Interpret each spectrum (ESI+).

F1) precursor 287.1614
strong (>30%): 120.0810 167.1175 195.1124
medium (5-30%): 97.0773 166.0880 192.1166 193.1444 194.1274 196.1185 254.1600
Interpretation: Fragments with one fitting formula: 120.0810 C8H10N+. Retention time: 145 s.

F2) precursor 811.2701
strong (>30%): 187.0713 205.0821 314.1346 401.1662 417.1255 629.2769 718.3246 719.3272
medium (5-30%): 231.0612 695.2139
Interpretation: Unassigned. Retention time: 180 s.

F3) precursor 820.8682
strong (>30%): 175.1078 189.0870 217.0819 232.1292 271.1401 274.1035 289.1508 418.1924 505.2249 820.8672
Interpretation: No confident match or formula. Retention time: 188 s.

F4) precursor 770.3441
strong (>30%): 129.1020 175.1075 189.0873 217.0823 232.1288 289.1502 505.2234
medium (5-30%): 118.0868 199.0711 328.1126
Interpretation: Fragments with one fitting formula: 118.0868 C5H12NO2+. Retention time: 190 s.

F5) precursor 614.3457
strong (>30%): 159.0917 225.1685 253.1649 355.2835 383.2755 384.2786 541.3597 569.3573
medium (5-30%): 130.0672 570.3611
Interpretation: Fragments with one fitting formula: 159.0917 C10H11N2+. Retention time: 238 s.

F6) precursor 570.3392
strong (>30%): 184.0730 [C5H15NO4P+]
medium (5-30%): 104.1076 [C5H14NO+] 125.0010 [C2H6O4P+] 452.2342 534.3199 [C26H49NO8P+ (loss of 2 H2O)] 535.3142 552.3304 [C26H51NO9P+ (loss of H2O)] 554.2460 570.3384 [C26H53NO10P+ (precursor)]
weak (<5%): 412.2048
Interpretation: Tentatively the lipid LPC 18:1;O3 (C26H52NO10P, [M+H]+). Retention time: 245 s.

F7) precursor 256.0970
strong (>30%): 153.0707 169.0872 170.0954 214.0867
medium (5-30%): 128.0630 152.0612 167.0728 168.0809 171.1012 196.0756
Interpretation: Best ion formula, uncertain: C15H14NO3+. This scan alone may not settle the call. Retention time: 247 s.

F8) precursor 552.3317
strong (>30%): 184.0724 [C9H12O4+•]
medium (5-30%): 104.1051 120.0832 185.0739 217.0839 [C6H18O6P+] 337.1035 357.0378 387.2071 534.3262 552.3330 [C26H51NO9P+ (precursor)]
Interpretation: Best ion formula, uncertain: C26H51NO9P+. Class: Glycerophospholipids. This scan alone may not settle the call. Retention time: 280 s.

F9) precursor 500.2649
strong (>30%): 211.1342 [C12H19O3+]
medium (5-30%): 197.1184 [C11H17O3+] 210.1292 212.1384
weak (<5%): 500.2666 [C28H38NO7+ (precursor)]
Interpretation: Best ion formula, uncertain: C28H38NO7+. This scan alone may not settle the call. Retention time: 292 s.

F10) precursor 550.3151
strong (>30%): 184.0727 [C5H15NO4P+]
medium (5-30%): 86.0983 104.1095 133.0997 185.0773 511.2952 512.2951 532.2952 550.3106 [C26H49NO9P+ (precursor)]
weak (<5%): 377.1534
Interpretation: Likely formula C26H48NO9P ([M+H]+, ion C26H49NO9P+). Class: Glycerophospholipids. This scan alone may not settle the call. Retention time: 296 s.

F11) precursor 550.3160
strong (>30%): 184.0728 [C5H15NO4P+]
medium (5-30%): 104.1066 [C5H14NO+] 185.0781 550.3149 [C26H49NO9P+ (precursor)]
weak (<5%): 86.1000 532.3016
Interpretation: Likely formula C26H48NO9P ([M+H]+, ion C26H49NO9P+). Class: Glycerophospholipids. Retention time: 297 s.

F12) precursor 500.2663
strong (>30%): 211.1338 [C12H19O3+]
medium (5-30%): 196.1101 197.1183 [C11H17O3+] 198.1216 210.1245 212.1350 213.1429
Interpretation: Best ion formula, uncertain: C28H38NO7+. This scan alone may not settle the call. Retention time: 304 s.

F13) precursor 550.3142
strong (>30%): 184.0728 [C5H15NO4P+]
medium (5-30%): 104.1069 [C5H14NO+] 124.9999 [C2H6O4P+] 185.0751 532.3040 [C26H47NO8P+ (loss of H2O)] 550.3136 [C26H49NO9P+ (precursor)]
Interpretation: Likely formula C26H48NO9P ([M+H]+, ion C26H49NO9P+). Class: Glycerophospholipids. Retention time: 307 s.

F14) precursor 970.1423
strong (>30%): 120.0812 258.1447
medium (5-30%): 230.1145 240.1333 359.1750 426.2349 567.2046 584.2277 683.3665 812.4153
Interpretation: Fragments with one fitting formula: 120.0812 C8H10N+. Retention time: 308 s.

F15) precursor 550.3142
strong (>30%): 184.0737 [C5H15NO4P+]
medium (5-30%): 104.1073 [C5H14NO+] 185.0744 550.3151 [C26H49NO9P+ (precursor)]
weak (<5%): 495.1254 533.3014
Interpretation: Best ion formula, uncertain: C26H49NO9P+. This scan alone may not settle the call. Retention time: 309 s.

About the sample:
Sample origin: Mus musculus
Acquired on: impact
Material: caecum tissue
Extract: methanol-water (1:1)
Health: colorectal cancer
Method: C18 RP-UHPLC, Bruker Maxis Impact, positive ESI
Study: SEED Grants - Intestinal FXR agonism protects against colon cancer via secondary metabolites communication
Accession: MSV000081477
